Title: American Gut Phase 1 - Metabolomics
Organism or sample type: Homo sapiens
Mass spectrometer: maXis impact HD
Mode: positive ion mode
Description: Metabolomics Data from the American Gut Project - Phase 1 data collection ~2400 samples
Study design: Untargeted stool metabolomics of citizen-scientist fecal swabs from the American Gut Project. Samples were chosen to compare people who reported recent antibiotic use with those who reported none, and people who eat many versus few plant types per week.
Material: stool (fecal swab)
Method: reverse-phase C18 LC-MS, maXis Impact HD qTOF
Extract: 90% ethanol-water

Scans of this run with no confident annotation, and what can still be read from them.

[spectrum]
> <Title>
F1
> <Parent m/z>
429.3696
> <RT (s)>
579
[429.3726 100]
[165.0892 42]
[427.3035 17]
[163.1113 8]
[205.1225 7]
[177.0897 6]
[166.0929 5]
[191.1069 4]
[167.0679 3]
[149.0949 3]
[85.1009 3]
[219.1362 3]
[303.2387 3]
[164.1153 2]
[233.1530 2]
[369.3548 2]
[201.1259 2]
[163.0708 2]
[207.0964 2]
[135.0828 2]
Ion formula C29H49O2+; adduct and structure open. This scan alone may not settle the call.

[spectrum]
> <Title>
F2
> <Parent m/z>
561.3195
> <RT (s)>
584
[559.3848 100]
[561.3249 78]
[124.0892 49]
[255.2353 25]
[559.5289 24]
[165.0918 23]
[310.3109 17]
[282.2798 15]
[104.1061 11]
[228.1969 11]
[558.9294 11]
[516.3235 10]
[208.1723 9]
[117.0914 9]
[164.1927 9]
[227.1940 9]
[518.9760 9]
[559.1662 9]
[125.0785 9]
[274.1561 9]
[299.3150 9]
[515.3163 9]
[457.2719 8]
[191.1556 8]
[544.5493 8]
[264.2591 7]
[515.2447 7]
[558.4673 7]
Low-mass fragments fit 117.0914 C6H13O2+, 104.1061 C5H14NO+. No confident formula. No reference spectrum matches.

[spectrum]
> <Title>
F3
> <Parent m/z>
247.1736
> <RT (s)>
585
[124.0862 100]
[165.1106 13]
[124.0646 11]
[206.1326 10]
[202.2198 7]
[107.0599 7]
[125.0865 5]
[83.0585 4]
No confident formula. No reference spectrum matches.

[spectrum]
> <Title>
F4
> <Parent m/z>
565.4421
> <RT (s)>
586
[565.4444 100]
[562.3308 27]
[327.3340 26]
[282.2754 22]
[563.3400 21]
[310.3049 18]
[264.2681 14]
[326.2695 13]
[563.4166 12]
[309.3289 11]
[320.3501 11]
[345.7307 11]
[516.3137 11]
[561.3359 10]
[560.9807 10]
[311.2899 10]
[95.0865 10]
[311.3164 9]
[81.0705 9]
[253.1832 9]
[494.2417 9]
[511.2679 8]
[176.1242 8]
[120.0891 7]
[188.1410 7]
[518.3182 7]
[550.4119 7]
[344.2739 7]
Tentative composition C32H62NaO6+. This ion alone may not settle the call.

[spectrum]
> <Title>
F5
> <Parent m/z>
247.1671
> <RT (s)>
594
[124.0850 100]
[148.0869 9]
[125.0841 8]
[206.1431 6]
Ion formula C12H19N6+; adduct and structure open. This scan alone may not settle the call. Some main peaks are unassigned, so the spectrum may be mixed.

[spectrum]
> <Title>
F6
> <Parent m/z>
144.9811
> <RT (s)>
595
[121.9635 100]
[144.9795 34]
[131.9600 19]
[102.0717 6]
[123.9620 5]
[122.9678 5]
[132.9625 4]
Likely inorganic or metal-containing ion. (p = 0.80)

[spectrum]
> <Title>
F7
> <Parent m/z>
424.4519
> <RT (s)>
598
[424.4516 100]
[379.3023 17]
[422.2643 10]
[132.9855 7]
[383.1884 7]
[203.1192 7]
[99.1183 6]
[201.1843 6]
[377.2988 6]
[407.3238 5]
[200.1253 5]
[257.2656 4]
Tentative composition C28H58NO+. This scan alone may not settle the call.

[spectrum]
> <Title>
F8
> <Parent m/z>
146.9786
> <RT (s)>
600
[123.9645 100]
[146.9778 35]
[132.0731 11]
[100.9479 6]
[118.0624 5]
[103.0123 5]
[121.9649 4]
Likely inorganic or metal-containing ion. (p = 0.80)
